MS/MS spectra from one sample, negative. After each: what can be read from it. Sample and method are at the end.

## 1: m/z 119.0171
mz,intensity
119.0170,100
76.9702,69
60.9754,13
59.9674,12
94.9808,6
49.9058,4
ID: Precursor loses C3H6 to 76.9702. Main product ions: 76.9702 CHO2S-, 60.9754 CHOS-. Ion formula probably C4H7O2S-. Class: Sulfonyls. Estimated probability 0.51. Observed at 14.5 min. CE 77.

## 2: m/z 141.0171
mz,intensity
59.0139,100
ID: Ion formula probably C4H6NaO4-. This ion alone may not settle the call. Estimated probability 0.86. Observed at 14.5 min. CE 77.

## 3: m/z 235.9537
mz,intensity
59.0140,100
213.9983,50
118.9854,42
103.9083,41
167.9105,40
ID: Likely inorganic or metal-containing ion. A better scan would help confirm this. Estimated probability 0.78. Observed at 14.5 min. CE 77.

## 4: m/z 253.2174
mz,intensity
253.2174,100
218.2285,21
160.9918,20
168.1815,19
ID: The ion is C16H29O2-. The spectrum may be mixed. Observed at 14.5 min. CE 77.

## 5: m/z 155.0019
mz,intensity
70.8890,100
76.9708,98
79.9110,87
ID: Ion formula probably C3H7O5S-. Observed at 14.5 min. CE 77.

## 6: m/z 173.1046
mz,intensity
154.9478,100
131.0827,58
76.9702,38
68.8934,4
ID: [M-H]- of C6H14N4O2, probably Arginine, NC(N)=NCCCC(N)C(=O)O. Some main peaks are unassigned, so the spectrum may be mixed. The spectrum may be mixed. Observed at 14.5 min. CE 77.

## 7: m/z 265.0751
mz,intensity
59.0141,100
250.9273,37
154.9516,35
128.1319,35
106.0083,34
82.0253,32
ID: The ion is C10H17O6S-. A better scan would help confirm this. Observed at 14.5 min. CE 77.

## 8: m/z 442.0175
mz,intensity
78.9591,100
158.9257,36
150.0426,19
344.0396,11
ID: Precursor loses H3PO4 to 344.0396. Main product ions: 344.0396 C10H11N5O7P-, 150.0426 C5H4N5O-, 78.9591 O3P-. [M-H]- of C10H15N5O11P2, probably Guanosine diphosphate, Nc1nc(=O)c2ncn(C3OC(COP(=O)(O)OP(=O)(O)O)C(O)C3O)c2[nH]1. Class: Purine nucleotides. Estimated probability 0.83. Observed at 14.5 min. CE 77.
Structure candidates for C10H15N5O11P2 [M-H]-, most likely first: Guanosine diphosphate, Nc1nc(=O)c2ncn(C3OC(COP(=O)(O)OP(=O)(O)O)C(O)C3O)c2[nH]1 83%; not listed 17%

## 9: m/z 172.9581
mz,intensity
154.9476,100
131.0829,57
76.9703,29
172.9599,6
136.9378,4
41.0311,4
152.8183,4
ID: Precursor loses H2O to 154.9476. The ion is C2H5O5S2-. A better scan would help confirm this. Estimated probability 0.92. Observed at 14.5 min. CE 77.

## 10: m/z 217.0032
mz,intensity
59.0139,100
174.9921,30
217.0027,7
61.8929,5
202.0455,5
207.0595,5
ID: Precursor loses C2H2O to 174.9921. Observed at 14.5 min. CE 77.

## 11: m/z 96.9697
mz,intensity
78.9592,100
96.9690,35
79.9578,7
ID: Precursor loses H2O to 78.9592. Ion formula probably CH2ClO3-. A better scan would help confirm this. Estimated probability 0.87. Observed at 14.5 min. CE 77.
Structure candidates for CH3ClO3 [M-H]-, most likely first: chloromethanetriol, OC(O)(O)Cl 21%; not listed 79%

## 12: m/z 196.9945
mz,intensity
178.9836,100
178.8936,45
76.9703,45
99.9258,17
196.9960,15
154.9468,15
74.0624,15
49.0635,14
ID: Likely inorganic or metal-containing ion. Estimated probability 0.80. Observed at 14.6 min. CE 77.

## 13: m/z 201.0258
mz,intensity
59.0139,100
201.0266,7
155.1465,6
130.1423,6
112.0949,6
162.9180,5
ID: Ranked ion formulas (unconfirmed): C5H13O4S2- 0.10. Observed at 14.6 min. CE 77.

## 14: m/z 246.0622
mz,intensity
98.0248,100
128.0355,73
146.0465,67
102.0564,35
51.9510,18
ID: [M-H]- of C9H13NO7, probably N(2)-Succinylglutamate, O=C(O)CCC(=O)NC(CCC(=O)O)C(=O)O. Class: Carboxylic acids and derivatives. Estimated probability 0.71. Observed at 14.6 min. CE 77.
Structure candidates for C9H13NO7 [M-H]-, most likely first: N(2)-Succinylglutamate, O=C(O)CCC(=O)NC(CCC(=O)O)C(=O)O 71%; not listed 29%

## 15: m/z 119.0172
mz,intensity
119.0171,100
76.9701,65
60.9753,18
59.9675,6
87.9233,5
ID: Precursor loses C3H6 to 76.9701. Ion formula probably C4H7O2S-. Class: Sulfonyls. Estimated probability 0.51. Observed at 14.6 min. CE 77.

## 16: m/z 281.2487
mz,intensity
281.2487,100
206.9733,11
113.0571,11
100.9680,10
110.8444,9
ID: Ion C18H33O2-, likely [M-H]- of C18H34O2; structure open. Observed at 14.6 min. CE 77.

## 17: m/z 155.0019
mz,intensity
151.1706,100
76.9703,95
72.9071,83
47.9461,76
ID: Ion formula probably C3H7O5S-. A better scan would help confirm this. Observed at 14.6 min. CE 77.

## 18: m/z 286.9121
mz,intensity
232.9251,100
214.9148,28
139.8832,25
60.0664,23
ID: Likely inorganic or metal-containing ion. Estimated probability 0.65. Observed at 14.6 min. CE 77.

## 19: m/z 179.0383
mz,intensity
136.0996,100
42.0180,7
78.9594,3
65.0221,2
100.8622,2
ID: Ion formula probably C6H11O4S-. This ion alone may not settle the call. Some main peaks are unassigned, so the spectrum may be mixed. The spectrum may be mixed. Observed at 14.6 min. CE 77.

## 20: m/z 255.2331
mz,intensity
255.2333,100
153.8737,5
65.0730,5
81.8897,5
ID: The ion is C16H31O2-. Observed at 14.6 min. CE 77.

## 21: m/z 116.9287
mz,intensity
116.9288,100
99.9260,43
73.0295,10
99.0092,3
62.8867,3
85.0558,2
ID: Unknown. Observed at 14.6 min. CE 77.

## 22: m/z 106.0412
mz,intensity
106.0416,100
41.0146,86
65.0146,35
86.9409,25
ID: Ion C5H4N3-, likely [M-H]- of C5H5N3; structure open. Estimated probability 0.89. Observed at 14.6 min. CE 77.

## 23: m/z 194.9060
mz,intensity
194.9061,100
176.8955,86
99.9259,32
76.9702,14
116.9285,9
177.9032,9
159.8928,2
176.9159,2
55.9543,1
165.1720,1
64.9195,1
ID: Likely inorganic or metal-containing ion. Estimated probability 0.80. Observed at 14.6 min. CE 77.

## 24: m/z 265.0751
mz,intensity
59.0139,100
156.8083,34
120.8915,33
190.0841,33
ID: Ion formula probably C10H17O6S-. A better scan would help confirm this. Estimated probability 0.86. Observed at 14.6 min. CE 77.

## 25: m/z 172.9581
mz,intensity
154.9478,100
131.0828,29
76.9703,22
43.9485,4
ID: Precursor loses H2O to 154.9478. The ion is C2H5O5S2-. A better scan would help confirm this. Estimated probability 0.92. Observed at 14.6 min. CE 77.

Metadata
Instrument: Thermo Orbitrap Exploris 240
Run type: pooled QC
Run details: material: Bacterial cells
Project: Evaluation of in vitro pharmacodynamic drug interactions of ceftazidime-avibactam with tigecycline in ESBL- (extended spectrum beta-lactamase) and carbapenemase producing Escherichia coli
